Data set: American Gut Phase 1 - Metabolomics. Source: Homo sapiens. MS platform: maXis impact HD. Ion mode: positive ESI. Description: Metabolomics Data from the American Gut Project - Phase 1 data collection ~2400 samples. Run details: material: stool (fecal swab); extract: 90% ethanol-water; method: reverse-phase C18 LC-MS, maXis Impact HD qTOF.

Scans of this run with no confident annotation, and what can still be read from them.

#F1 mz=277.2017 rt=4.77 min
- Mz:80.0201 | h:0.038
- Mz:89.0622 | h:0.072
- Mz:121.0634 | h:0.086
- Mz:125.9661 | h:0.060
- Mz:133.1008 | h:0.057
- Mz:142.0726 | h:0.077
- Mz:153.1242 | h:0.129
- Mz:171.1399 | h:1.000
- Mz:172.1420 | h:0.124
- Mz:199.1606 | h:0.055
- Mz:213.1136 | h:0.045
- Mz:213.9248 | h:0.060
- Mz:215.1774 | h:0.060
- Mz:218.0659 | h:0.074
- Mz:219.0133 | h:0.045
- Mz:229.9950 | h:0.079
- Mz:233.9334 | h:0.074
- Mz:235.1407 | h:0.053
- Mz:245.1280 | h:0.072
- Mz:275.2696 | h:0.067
Tentative composition C14H29O5+. A better scan would help confirm this. Some main peaks are unassigned, so the spectrum may be mixed.

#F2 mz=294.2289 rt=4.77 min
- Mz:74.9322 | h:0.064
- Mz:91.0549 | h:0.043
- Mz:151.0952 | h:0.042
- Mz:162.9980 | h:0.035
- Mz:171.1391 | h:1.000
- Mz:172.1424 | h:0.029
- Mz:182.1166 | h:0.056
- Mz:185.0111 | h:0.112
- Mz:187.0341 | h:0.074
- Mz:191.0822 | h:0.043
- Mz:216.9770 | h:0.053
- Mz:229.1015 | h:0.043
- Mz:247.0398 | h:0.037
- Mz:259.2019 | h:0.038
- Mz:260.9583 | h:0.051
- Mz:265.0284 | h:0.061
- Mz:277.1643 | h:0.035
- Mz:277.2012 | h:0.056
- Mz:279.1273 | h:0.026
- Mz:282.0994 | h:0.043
Ion formula C14H32NO5+; adduct and structure open. Some main peaks are unassigned, so the spectrum may be mixed.

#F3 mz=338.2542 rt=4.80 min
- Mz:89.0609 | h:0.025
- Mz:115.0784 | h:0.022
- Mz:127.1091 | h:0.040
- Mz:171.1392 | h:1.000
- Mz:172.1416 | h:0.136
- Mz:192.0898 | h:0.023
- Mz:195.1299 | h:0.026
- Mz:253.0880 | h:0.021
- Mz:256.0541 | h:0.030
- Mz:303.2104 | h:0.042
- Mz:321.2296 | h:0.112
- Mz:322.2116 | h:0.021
Ion formula C16H36NO6+; adduct and structure open. This ion alone may not settle the call.

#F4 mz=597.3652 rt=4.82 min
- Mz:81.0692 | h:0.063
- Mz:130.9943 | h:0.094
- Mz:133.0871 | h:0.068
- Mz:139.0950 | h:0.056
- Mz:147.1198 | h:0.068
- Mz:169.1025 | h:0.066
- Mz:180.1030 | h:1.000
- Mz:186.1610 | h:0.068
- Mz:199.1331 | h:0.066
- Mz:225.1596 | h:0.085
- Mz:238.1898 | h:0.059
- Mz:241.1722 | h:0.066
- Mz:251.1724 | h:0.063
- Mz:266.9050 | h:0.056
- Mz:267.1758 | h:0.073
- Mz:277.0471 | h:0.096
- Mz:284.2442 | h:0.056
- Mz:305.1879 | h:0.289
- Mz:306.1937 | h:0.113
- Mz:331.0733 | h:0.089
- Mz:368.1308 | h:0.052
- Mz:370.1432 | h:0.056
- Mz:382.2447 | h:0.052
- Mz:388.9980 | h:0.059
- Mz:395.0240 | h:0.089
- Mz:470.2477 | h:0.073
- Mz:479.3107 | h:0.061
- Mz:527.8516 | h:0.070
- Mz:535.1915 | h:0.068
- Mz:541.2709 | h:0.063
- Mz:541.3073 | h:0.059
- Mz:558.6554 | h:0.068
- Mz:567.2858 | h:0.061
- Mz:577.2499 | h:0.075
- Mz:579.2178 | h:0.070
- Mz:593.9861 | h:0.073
Tentative composition C33H49N4O6+.

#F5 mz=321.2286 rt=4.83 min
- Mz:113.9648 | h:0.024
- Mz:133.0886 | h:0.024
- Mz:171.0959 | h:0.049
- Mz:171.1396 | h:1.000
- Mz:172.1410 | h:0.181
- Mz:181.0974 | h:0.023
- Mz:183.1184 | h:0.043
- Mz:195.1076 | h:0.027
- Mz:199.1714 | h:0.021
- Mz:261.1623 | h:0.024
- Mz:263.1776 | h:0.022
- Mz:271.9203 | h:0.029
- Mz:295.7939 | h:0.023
Ion formula C16H33O6+; adduct and structure open. A better scan would help confirm this.

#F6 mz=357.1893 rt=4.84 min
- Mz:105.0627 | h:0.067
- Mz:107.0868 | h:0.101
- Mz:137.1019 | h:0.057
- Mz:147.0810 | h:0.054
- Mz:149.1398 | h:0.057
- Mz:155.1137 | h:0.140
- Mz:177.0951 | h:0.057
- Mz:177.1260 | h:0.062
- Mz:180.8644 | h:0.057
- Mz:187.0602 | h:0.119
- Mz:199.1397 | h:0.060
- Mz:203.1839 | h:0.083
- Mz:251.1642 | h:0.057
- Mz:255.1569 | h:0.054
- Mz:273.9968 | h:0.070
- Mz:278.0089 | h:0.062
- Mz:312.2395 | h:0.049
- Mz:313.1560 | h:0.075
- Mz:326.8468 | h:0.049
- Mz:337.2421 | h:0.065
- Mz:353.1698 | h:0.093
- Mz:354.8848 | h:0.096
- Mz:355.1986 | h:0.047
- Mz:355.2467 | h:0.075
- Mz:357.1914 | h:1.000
Tentative composition C18H29O7+. This ion alone may not settle the call.

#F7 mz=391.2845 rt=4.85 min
- Mz:97.1003 | h:0.047 | label:C7H13+
- Mz:109.1023 | h:0.076
- Mz:126.9693 | h:0.048
- Mz:133.1007 | h:0.130
- Mz:145.0894 | h:0.050
- Mz:145.1062 | h:0.055
- Mz:147.1164 | h:0.097 | label:C11H15+
- Mz:149.1266 | h:0.131
- Mz:150.0155 | h:0.044
- Mz:158.1106 | h:0.057
- Mz:159.1161 | h:0.149 | label:C12H15+
- Mz:176.1194 | h:0.046
- Mz:181.8180 | h:0.057
- Mz:189.1624 | h:0.050 | label:C14H21+
- Mz:201.1673 | h:0.057
- Mz:211.1429 | h:0.068
- Mz:215.1783 | h:0.063 | label:C16H23+
- Mz:216.1841 | h:0.054
- Mz:221.1545 | h:0.044 | label:C14H21O2+
- Mz:244.1337 | h:0.044
- Mz:259.1665 | h:0.062
- Mz:279.2119 | h:0.077 | label:C21H27+
- Mz:295.2513 | h:0.055
- Mz:305.1134 | h:0.069
- Mz:309.2576 | h:0.172 | label:C23H33+
- Mz:327.2680 | h:0.357 | label:C23H35O+
- Mz:337.2615 | h:0.143
- Mz:355.0624 | h:0.047
- Mz:355.2112 | h:0.061
- Mz:355.2634 | h:0.893 | label:C24H35O2+
- Mz:356.2627 | h:0.120
- Mz:373.2750 | h:1.000 | label:C24H37O3+
- Mz:374.2809 | h:0.132
- Mz:388.2304 | h:0.069
- Mz:389.2399 | h:0.410
- Mz:391.2843 | h:0.354 | label:C24H39O4+ precursor
Tentatively 12-Ketolithocholic acid, CC(CCC(=O)O)C1CCC2C3CCC4CC(O)CCC4(C)C3CC(=O)C12C or a related isomer (C24H38O4, [M+H]+). Likely class: Steroids and steroid derivatives.
Ranked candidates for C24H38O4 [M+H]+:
12-Ketolithocholic acid, CC(CCC(=O)O)C1CCC2C3CCC4CC(O)CCC4(C)C3CC(=O)C12C: 0.12
3beta-Hydroxy-11-oxo-5beta-cholan-24-oic Acid, CC(CCC(=O)O)C1CCC2C3CCC4CC(O)CCC4(C)C3C(=O)CC12C: 0.08
CC(CCC(=O)O)C1CCC2C3CCC4CCCCC4(C)C3C(=O)C(O)C12C: 0.04
3a,7k-chenodeoxy-cholic-acid, CC(CCC(=O)O)C1CCC2C3C(=O)CC4CC(O)CCC4(C)C3CCC12C: 0.04
not listed: 0.72

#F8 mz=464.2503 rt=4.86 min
- Mz:105.0675 | h:0.259
- Mz:119.0689 | h:0.070
- Mz:123.0843 | h:0.073
- Mz:132.0911 | h:0.097
- Mz:147.1174 | h:1.000 | label:C11H15+
- Mz:148.1227 | h:0.172
- Mz:160.1309 | h:0.081
- Mz:171.1345 | h:0.086
- Mz:173.1361 | h:0.062
- Mz:187.1416 | h:0.084
- Mz:195.0688 | h:0.062
- Mz:206.0133 | h:0.062 | label:C2H8NO10+
- Mz:207.1395 | h:0.275
- Mz:263.1597 | h:0.065
- Mz:264.1732 | h:0.084
- Mz:265.1785 | h:0.154 | label:C16H25O3+
- Mz:267.1584 | h:0.086 | label:C15H23O4+
- Mz:278.9931 | h:0.092
- Mz:288.0909 | h:0.111 | label:C8H18NO10+
- Mz:305.0198 | h:0.078
- Mz:309.1251 | h:0.078
- Mz:326.2146 | h:0.073
- Mz:327.1842 | h:0.121 | label:C20H25NO3+•
- Mz:345.2896 | h:0.073
- Mz:347.1822 | h:0.175
- Mz:381.8643 | h:0.086
- Mz:383.3096 | h:0.111
- Mz:385.9019 | h:0.081
- Mz:387.1994 | h:0.474 | label:C19H31O8+
- Mz:388.2069 | h:0.073
- Mz:392.2202 | h:0.086
- Mz:419.6811 | h:0.127
- Mz:421.2700 | h:0.084
- Mz:429.1557 | h:0.070
- Mz:436.9949 | h:0.086
- Mz:457.1806 | h:0.092
C21H38NO10+; most likely C21H34O10 as [M+NH4]+. No structure assigned. A better scan would help confirm this.
